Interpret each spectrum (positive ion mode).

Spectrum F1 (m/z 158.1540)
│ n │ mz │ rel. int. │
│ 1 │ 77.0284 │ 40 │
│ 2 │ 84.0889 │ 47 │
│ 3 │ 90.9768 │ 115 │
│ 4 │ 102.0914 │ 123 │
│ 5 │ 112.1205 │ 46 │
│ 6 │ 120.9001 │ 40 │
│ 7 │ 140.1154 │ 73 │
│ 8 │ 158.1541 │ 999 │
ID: Likely formula C9H19NO ([M+H]+, ion C9H20NO+). Elutes at 5.3 min.

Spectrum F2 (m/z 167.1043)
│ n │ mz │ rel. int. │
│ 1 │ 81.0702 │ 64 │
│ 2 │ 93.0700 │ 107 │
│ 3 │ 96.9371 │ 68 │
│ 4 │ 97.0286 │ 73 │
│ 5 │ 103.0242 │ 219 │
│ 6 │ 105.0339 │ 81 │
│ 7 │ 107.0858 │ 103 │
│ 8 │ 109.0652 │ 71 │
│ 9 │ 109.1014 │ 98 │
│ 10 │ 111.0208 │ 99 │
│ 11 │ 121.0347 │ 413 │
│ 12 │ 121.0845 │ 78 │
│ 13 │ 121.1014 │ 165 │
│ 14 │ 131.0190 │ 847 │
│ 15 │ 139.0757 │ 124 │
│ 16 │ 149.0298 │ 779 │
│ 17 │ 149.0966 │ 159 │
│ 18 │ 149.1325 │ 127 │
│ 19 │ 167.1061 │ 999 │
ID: By mass alone: 109.0652 C7H9O+, 93.0700 C7H9+. Elutes at 5.4 min.

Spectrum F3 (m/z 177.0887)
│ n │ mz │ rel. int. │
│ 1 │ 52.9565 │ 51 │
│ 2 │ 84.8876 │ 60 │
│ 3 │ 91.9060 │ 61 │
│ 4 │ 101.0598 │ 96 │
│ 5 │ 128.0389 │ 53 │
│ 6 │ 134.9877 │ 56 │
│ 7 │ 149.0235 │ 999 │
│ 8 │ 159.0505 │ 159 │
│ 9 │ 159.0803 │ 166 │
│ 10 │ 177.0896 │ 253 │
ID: Composition C9H14NaO2+; not identified further. This ion alone may not settle the call. Elutes at 5.5 min.

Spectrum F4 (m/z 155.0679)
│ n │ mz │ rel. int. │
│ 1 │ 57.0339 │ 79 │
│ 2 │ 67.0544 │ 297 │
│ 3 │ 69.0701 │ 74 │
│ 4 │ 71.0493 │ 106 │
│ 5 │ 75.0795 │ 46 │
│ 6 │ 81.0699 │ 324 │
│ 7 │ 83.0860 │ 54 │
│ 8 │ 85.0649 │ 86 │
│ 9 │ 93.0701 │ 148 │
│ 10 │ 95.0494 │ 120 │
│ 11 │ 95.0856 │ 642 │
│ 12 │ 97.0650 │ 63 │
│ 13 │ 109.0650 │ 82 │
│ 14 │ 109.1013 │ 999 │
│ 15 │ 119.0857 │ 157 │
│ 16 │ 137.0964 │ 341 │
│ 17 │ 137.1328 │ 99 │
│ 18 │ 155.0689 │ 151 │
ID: Ion formula probably C6H12NaO3+. Some main peaks are unassigned, so the spectrum may be mixed. Elutes at 5.5 min.

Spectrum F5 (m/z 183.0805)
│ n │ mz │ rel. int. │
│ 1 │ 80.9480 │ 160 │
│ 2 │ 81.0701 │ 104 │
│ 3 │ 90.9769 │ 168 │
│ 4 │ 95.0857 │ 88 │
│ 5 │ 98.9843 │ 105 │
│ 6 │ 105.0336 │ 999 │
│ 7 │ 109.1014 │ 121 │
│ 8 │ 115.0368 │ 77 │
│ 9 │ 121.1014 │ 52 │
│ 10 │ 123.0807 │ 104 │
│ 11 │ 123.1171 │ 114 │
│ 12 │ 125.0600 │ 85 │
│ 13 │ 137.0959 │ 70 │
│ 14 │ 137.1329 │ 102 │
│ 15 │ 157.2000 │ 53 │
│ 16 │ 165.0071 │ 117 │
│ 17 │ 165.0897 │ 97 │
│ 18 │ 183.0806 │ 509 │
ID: Composition C13H11O+; not identified further. This scan alone may not settle the call. Elutes at 5.6 min.

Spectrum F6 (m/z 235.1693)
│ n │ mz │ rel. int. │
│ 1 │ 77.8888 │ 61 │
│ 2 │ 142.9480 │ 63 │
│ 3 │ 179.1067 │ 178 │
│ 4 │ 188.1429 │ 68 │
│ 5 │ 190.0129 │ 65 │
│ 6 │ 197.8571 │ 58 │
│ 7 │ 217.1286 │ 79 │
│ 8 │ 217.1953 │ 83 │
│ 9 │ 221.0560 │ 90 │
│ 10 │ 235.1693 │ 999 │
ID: Likely formula C15H22O2 ([M+H]+, ion C15H23O2+). Elutes at 5.6 min.

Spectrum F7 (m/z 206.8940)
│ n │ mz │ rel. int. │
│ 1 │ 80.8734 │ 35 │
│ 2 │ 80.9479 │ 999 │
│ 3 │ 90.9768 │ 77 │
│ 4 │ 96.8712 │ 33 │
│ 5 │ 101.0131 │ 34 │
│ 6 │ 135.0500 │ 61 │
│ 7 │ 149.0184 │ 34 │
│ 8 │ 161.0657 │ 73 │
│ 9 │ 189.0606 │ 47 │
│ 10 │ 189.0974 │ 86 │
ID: Probably not a sample metabolite as such: salt cluster ion, CHO2Cl2Na4+. Confidence 0.94. Elutes at 5.6 min.

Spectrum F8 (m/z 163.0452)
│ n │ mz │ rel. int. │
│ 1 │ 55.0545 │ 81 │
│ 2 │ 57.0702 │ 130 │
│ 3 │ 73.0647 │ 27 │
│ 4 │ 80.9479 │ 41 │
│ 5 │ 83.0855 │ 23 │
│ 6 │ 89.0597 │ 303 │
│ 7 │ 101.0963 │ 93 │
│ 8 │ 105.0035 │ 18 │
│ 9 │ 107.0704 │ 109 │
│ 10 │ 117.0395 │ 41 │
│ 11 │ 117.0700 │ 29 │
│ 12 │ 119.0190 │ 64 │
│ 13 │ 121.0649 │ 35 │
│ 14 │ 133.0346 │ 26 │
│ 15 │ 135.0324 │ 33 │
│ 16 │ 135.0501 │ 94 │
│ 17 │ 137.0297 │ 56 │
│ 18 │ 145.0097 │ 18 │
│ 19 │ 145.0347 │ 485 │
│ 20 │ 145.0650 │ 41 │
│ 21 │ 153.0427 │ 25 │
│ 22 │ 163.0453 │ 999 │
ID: Losses from the precursor: H2O to 145.0347, CO to 135.0501. By mass alone: 117.0700 C9H9+. Elutes at 5.7 min.

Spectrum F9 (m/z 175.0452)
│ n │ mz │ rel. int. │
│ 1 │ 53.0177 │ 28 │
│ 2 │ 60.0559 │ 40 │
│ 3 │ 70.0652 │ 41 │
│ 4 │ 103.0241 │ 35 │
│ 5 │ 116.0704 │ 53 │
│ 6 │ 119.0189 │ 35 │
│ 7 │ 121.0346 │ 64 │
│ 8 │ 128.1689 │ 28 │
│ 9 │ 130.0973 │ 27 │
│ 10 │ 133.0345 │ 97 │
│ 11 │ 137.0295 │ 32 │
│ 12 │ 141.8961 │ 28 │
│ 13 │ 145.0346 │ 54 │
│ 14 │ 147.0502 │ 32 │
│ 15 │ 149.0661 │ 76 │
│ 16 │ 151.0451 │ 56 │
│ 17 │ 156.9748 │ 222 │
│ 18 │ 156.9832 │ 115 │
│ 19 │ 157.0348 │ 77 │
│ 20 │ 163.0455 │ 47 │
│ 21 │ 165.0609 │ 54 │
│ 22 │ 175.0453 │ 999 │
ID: Losses from the precursor: H2O to 157.0348, CO to 147.0502, CH2O to 145.0346, C2H2O to 133.0345. Elutes at 5.7 min.

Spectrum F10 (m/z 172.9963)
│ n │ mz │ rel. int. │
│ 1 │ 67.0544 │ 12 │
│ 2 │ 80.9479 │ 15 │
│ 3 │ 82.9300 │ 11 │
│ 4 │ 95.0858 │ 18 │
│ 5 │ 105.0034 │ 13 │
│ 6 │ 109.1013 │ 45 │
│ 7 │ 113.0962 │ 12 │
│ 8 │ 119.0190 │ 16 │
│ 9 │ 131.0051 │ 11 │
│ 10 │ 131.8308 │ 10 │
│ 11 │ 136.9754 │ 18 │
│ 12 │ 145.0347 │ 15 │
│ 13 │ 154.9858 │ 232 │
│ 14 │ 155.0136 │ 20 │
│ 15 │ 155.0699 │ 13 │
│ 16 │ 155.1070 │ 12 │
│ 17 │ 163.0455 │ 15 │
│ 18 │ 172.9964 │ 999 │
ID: Losses from the precursor: H2O to 154.9858. Elutes at 5.7 min.

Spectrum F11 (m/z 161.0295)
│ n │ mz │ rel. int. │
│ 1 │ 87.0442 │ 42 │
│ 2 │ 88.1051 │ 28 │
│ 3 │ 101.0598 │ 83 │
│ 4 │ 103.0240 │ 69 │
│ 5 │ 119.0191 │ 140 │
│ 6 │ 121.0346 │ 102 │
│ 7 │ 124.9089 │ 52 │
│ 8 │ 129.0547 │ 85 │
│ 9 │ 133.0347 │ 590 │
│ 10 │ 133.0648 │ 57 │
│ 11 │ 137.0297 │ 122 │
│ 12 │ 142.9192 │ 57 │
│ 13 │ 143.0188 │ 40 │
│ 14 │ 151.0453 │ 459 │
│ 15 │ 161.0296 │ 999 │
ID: Losses from the precursor: CO to 133.0347, C2H2O to 119.0191. Elutes at 5.7 min.

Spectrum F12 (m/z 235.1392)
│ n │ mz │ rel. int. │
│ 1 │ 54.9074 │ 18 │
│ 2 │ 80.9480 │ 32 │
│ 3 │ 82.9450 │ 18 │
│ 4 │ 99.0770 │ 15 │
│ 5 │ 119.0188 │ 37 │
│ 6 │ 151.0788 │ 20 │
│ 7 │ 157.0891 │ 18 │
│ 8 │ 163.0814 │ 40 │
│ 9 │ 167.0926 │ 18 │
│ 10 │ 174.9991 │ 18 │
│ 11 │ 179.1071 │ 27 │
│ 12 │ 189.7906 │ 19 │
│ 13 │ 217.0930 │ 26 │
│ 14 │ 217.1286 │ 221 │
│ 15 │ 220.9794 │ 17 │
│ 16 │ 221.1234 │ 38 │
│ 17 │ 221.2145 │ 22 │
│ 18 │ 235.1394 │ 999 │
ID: Losses from the precursor: H2O to 217.1286. Elutes at 5.7 min.

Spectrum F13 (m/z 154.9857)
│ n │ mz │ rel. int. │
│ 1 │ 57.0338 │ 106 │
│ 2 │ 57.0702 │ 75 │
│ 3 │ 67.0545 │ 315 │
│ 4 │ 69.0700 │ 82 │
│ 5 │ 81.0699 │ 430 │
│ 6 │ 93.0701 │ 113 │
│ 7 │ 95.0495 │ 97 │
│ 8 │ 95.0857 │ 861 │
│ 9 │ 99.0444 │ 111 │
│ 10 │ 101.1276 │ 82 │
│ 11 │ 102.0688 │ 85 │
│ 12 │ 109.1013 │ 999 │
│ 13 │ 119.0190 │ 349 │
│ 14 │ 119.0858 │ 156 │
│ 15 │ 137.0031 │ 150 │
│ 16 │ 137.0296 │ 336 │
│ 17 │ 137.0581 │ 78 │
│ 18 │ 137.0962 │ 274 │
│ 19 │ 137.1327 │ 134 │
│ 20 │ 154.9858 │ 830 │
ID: Not annotated. Elutes at 5.7 min.

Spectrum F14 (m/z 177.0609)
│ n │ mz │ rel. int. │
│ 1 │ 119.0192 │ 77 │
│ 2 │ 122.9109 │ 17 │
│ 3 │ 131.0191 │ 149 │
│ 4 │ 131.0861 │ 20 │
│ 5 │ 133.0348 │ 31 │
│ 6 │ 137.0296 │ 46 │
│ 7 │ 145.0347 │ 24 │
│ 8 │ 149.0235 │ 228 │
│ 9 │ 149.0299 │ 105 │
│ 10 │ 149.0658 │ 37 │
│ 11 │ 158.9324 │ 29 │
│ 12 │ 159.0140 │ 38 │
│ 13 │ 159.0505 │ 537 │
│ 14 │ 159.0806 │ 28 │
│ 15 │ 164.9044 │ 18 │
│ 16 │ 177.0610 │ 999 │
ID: Losses from the precursor: H2O to 159.0505, C2H4 to 149.0299, C2H6O to 131.0191. Elutes at 5.7 min.

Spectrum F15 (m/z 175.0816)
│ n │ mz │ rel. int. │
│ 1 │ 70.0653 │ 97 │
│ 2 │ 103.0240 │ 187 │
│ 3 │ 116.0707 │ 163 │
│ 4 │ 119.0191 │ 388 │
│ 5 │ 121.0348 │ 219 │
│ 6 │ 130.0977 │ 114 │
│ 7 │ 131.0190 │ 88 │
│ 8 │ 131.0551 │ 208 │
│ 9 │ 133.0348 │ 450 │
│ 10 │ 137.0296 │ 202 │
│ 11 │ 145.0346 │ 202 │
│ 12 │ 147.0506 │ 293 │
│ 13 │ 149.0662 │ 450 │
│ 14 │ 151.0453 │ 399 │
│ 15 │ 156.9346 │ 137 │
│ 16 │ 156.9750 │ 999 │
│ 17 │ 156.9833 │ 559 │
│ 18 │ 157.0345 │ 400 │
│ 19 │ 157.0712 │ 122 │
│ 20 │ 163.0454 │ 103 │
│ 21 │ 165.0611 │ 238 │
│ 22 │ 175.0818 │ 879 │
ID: Losses from the precursor: H2O to 157.0712, C2H4 to 147.0506, C3H6 to 133.0348, C4H8 to 119.0191. Elutes at 5.7 min.

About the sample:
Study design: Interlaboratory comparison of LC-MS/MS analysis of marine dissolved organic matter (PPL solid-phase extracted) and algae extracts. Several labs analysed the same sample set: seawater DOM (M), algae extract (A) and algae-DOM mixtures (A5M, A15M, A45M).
Method: laboratory 24
Run type: blank
Study: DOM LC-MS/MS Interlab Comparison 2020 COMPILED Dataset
